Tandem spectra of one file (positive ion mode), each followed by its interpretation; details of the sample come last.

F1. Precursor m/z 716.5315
* m/z = 227.1282 | rel = 999 | ion = C12H19O4+
* m/z = 97.1014 | rel = 669 | ion = C7H13+
* m/z = 125.0963 | rel = 656 | ion = C8H13O+
* m/z = 189.1124 | rel = 531 | ion = C9H17O4+
* m/z = 397.2231 | rel = 446
* m/z = 511.4009 | rel = 435 | ion = C30H55O6+
* m/z = 415.2332 | rel = 363 | ion = C21H35O8+
* m/z = 681.4958 | rel = 292 | ion = C39H69O9+ (H2O + NH3 lost)
* m/z = 83.0857 | rel = 235 | ion = C6H11+
* m/z = 107.0856 | rel = 178 | ion = C8H11+
* m/z = 79.0545 | rel = 136 | ion = C6H7+
* m/z = 109.1017 | rel = 116 | ion = C8H13+
* m/z = 81.0701 | rel = 114 | ion = C6H9+
* m/z = 171.1020 | rel = 104 | ion = C9H15O3+
Assignment: Best ion formula, uncertain: C39H74NO10+. Retention 855 s.

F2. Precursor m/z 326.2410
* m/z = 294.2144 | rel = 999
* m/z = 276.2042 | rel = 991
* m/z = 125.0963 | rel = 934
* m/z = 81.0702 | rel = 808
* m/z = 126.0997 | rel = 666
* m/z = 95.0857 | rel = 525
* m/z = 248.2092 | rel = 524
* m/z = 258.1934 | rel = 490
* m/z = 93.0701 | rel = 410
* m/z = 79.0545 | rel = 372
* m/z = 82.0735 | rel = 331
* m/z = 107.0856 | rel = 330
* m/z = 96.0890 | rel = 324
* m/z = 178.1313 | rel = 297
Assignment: The ion is C19H33O4+. The selected precursor is its M+1 isotope peak. Retention 793 s.

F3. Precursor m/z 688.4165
* m/z = 629.3433 | rel = 999 | ion = C30H55NaO10P+ (C3H9N lost)
* m/z = 505.3507 | rel = 736 | ion = C28H50NaO6+ (C5H14NO4P lost)
* m/z = 227.1282 | rel = 631 | ion = C12H19O4+
* m/z = 86.0966 | rel = 568 | ion = C5H12N+
* m/z = 688.4171 | rel = 556 | ion = C33H64NNaO10P+ (precursor)
* m/z = 125.0963 | rel = 513 | ion = C8H13O+
* m/z = 97.1013 | rel = 485 | ion = C7H13+
* m/z = 146.9819 | rel = 410 | ion = C2H5NaO4P+
* m/z = 189.1124 | rel = 352 | ion = C9H17O4+
* m/z = 483.3687 | rel = 307 | ion = C28H51O6+
* m/z = 397.2225 | rel = 278 | ion = C21H33O7+
* m/z = 415.2327 | rel = 237
* m/z = 83.0858 | rel = 176 | ion = C6H11+
* m/z = 653.4636 | rel = 146
Assignment: Likely the lipid PC 25:1;O2 (C33H64NO10P, [M+Na]+). Confidence 0.85. Retention 670 s.

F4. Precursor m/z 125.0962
* m/z = 125.0975 | rel = 999 | ion = C8H13O+ (precursor)
* m/z = 84.0447 | rel = 440
* m/z = 79.0546 | rel = 435 | ion = C6H7+ (C2H6O lost)
* m/z = 81.0702 | rel = 422 | ion = C6H9+ (C2H4O lost)
* m/z = 97.0650 | rel = 383 | ion = C6H9O+ (C2H4 lost)
* m/z = 107.0857 | rel = 326 | ion = C8H11+ (H2O lost)
* m/z = 83.0494 | rel = 270 | ion = C5H7O+ (C3H6 lost)
* m/z = 97.1014 | rel = 236 | ion = C7H13+ (CO lost)
* m/z = 82.0654 | rel = 210
* m/z = 97.0285 | rel = 119
* m/z = 107.0495 | rel = 101
* m/z = 108.0451 | rel = 85
* m/z = 91.0549 | rel = 81 | ion = C7H7+ (CH6O lost)
* m/z = 83.0863 | rel = 75 | ion = C6H11+ (C2H2O lost)
Assignment: The ion is C8H13O+. May be an in-source fragment. Confidence 1.00. Retention 783 s.

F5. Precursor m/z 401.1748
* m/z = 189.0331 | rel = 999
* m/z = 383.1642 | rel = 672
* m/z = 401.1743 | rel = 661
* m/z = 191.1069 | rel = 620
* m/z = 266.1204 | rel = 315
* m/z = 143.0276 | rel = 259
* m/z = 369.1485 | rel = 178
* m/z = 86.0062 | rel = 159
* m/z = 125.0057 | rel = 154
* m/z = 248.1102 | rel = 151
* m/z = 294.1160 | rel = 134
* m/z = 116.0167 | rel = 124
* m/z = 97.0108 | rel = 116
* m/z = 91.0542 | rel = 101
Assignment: Losses from the precursor: H2O to 383.1642, CH4O to 369.1485. Formula candidates: C18H29N2O6S+ 0.80. Top candidate: [M+H]+ of C18H28N2O6S. Under C18H29N2O6S+: assigned ions: 383.1642 C18H27N2O5S+, 369.1485 C17H25N2O5S+, 294.1160 C15H20NO3S+, 266.1204 C14H20NO2S+, 248.1102 C14H18NOS+, 191.1069 C12H15O2+, 143.0276 C5H7N2OS+, 125.0057 C6H5OS+, 116.0167 C4H6NOS+, 97.0108 C5H5S+, 91.0542 C7H7+, 86.0062 C3H4NS+. Retention 661 s.

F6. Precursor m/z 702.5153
* m/z = 83.0858 | rel = 999 | ion = C6H11+
* m/z = 227.1282 | rel = 903 | ion = C12H19O4+
* m/z = 213.1127 | rel = 880 | ion = C11H17O4+
* m/z = 383.2072 | rel = 857 | ion = C20H31O7+
* m/z = 401.2182 | rel = 651 | ion = C20H33O8+
* m/z = 125.0963 | rel = 649 | ion = C8H13O+
* m/z = 97.1014 | rel = 579 | ion = C7H13+
* m/z = 667.4785 | rel = 544 | ion = C38H67O9+ (H2O + NH3 lost)
* m/z = 175.0969 | rel = 504 | ion = C8H15O4+
* m/z = 189.1119 | rel = 422 | ion = C9H17O4+
* m/z = 111.0805 | rel = 420 | ion = C7H11O+
* m/z = 511.4030 | rel = 403
* m/z = 497.3853 | rel = 354 | ion = C29H53O6+
* m/z = 95.0858 | rel = 323 | ion = C7H11+
Assignment: Best ion formula, uncertain: C38H72NO10+. Retention 835 s.

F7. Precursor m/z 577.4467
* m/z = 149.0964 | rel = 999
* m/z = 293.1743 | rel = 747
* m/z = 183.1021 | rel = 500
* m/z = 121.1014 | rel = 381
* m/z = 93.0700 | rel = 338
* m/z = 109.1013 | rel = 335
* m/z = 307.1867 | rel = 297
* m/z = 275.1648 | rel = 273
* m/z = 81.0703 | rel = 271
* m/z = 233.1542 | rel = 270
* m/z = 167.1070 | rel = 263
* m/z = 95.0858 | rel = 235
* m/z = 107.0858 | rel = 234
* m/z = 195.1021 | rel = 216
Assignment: Formula candidates: C35H61O6+ 0.89. Top candidate: [M+H]+ of C35H60O6. Under C35H61O6+: main product ions: 293.1743 C17H25O4+, 275.1648 C17H23O3+, 233.1542 C15H21O2+, 195.1021 C11H15O3+, 183.1021 C10H15O3+, 167.1070 C10H15O2+, 149.0964 C10H13O+, 121.1014 C9H13+, 109.1013 C8H13+, 107.0858 C8H11+, 95.0858 C7H11+, 93.0700 C7H9+, 81.0703 C6H9+. Retention 851 s.

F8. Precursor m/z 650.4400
* m/z = 184.0737 | rel = 999 | ion = C5H15NO4P+
* m/z = 86.0967 | rel = 218 | ion = C5H12N+
* m/z = 125.0000 | rel = 128 | ion = C2H6O4P+
* m/z = 650.4416 | rel = 49 | ion = C33H65NO9P+ (precursor)
Assignment: Likely the lipid PC 25:1;O (C33H65NO9P, [M]+). Confidence 0.70. Retention 755 s.

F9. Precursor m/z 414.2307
* m/z = 81.0701 | rel = 999 | ion = C6H9+
* m/z = 159.1171 | rel = 911 | ion = C12H15+
* m/z = 396.3714 | rel = 884
* m/z = 395.3679 | rel = 860
* m/z = 95.0857 | rel = 819 | ion = C7H11+
* m/z = 378.2102 | rel = 733 | ion = C21H32NO3S+ (2 H2O lost)
* m/z = 350.2155 | rel = 658 | ion = C20H32NO2S+ (CH2O2 + H2O lost)
* m/z = 105.0700 | rel = 647 | ion = C8H9+
* m/z = 93.0700 | rel = 575 | ion = C7H9+
* m/z = 109.1014 | rel = 556 | ion = C8H13+
* m/z = 414.2315 | rel = 525 | ion = C21H36NO5S+ (precursor)
* m/z = 133.1013 | rel = 512 | ion = C10H13+
* m/z = 340.2307 | rel = 497 | ion = C19H34NO2S+ (C2H2O3 lost)
* m/z = 121.1013 | rel = 490 | ion = C9H13+
Assignment: C21H36NO5S+; most likely C21H35NO5S as [M+H]+. No structure assigned. Confidence 0.76. Retention 808 s.

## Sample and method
Sample origin: Solanum lycopersicum
Mass spectrometer: Q Exactive
Preparation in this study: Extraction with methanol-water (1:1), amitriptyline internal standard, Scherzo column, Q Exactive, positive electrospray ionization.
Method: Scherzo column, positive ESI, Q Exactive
Material: Placenta
Extract: methanol-water (1:1)
Project: Tomato Endophyte Positive Mode
Repository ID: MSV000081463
